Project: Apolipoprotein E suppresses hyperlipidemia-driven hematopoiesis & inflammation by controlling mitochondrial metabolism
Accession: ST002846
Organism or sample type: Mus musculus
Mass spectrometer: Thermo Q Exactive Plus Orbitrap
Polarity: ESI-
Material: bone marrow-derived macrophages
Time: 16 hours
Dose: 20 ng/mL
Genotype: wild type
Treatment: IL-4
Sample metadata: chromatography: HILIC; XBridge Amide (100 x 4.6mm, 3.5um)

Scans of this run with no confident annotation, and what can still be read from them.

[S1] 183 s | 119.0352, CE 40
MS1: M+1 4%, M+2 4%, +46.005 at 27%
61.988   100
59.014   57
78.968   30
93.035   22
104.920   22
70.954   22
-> Ion formula C4H7O4-; adduct and structure open. Much of the strong signal is not assigned to this ion.

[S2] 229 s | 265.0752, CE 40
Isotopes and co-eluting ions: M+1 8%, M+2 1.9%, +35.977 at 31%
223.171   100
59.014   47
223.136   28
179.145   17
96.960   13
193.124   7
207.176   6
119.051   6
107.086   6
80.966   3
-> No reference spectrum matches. No formula scored well. Low-mass fragments fit 107.086 C8H11-, 59.014 C2H3O2-.

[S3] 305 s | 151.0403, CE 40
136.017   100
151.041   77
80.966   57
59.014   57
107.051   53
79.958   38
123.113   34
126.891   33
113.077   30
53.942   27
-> Ion formula C8H7O3-; adduct and structure open. This scan alone may not settle the call.

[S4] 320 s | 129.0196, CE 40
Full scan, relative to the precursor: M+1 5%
85.030   100 <C4H5O2- (CO2 lost)>
129.020   14 <C5H5O4- (precursor)>
-> C5H5O4-; most likely C5H6O4 as [M-H]-. No structure assigned.
Possible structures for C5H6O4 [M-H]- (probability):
  0.34 Citraconic acid, CC(=CC(=O)O)C(=O)O
  0.66 not listed

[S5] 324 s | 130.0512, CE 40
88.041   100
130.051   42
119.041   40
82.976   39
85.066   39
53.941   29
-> Ion formula C5H8NO3-; adduct and structure open. The spectrum may be mixed.

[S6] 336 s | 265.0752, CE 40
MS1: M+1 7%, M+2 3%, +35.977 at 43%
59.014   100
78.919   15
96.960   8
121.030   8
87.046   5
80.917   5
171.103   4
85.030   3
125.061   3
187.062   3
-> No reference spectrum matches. Candidate ion formulas, none certain: C10H17O6S- (68% of fragment height). The first would be C10H18O6S as [M-H]-. If C10H17O6S-: assigned ions: 121.030 C7H5O2-, 96.960 HO4S-, 87.046 C4H7O2-, 59.014 C2H3O2-.

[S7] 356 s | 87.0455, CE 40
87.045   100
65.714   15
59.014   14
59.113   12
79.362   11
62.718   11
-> Best ion formula, uncertain: C4H7O2-. This scan alone may not settle the call. The spectrum may be mixed.

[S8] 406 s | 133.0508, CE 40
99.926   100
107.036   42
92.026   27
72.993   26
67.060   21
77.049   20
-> Best ion formula, uncertain: C5H9O4-. This scan alone may not settle the call. Much of the strong signal is not assigned to this ion. The spectrum may be mixed.

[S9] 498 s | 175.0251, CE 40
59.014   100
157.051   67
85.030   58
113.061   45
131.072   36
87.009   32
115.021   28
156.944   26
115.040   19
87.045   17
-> Ion formula C6H7O6-; adduct and structure open. The spectrum may be mixed.

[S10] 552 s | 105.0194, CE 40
105.019   100 <C3H5O4- (precursor)>
72.993   46 <C2HO3- (CH4O lost)>
71.531   23
-> Ion formula C3H5O4-; adduct and structure open. This scan alone may not settle the call.

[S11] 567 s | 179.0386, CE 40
59.014   100 <C2H3O2->
101.025   26 <C4H5O3- (C2H6OS lost)>
89.025   21 <C3H5O3- (C3H6OS lost)>
71.014   16 <C3H3O2->
73.030   15 <C3H5O2->
172.809   6
99.006   6
167.854   5
-> C6H11O4S-; most likely C6H12O4S as [M-H]-. No structure assigned.
Possible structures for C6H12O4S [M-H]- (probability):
  0.22 S5-methyl-5-thio-ribose, CSCC1OC(O)C(O)C1O
  0.12 2-(hydroxymethyl)-5-methylsulfanyloxolane-3,4-diol, CSC1OC(CO)C(O)C1O
  0.03 2-(hydroxymethyl)-5-sulfanyloxane-3,4-diol, OCC1OCC(S)C(O)C1O
  0.03 2-(sulfanylmethyl)oxane-3,4,5-triol, OC1COC(CS)C(O)C1O (in silico)
  0.60 not listed

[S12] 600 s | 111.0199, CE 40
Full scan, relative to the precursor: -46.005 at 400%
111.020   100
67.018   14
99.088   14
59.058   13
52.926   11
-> Ion formula C4H3N2O2-; adduct and structure open.

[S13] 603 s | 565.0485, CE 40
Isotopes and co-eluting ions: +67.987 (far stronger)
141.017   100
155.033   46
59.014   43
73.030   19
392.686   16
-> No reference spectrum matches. No formula scored well. Low-mass fragments fit 73.030 C3H5O2-, 59.014 C2H3O2-.

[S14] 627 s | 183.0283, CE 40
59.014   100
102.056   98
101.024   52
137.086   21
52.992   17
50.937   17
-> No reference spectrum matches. No formula scored well. Low-mass fragments fit 101.024 C4H5O3-, 59.014 C2H3O2-.

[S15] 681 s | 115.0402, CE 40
71.014   100 <C3H3O2- (C2H4O lost)>
71.050   53 <C4H7O- (CO2 lost)>
115.040   46 <C5H7O3- (precursor)>
97.029   17 <C5H5O2- (H2O lost)>
73.041   5
57.069   5
53.038   4
59.043   4
-> Ion formula C5H7O3-; adduct and structure open. This scan alone may not settle the call. The spectrum may be mixed.
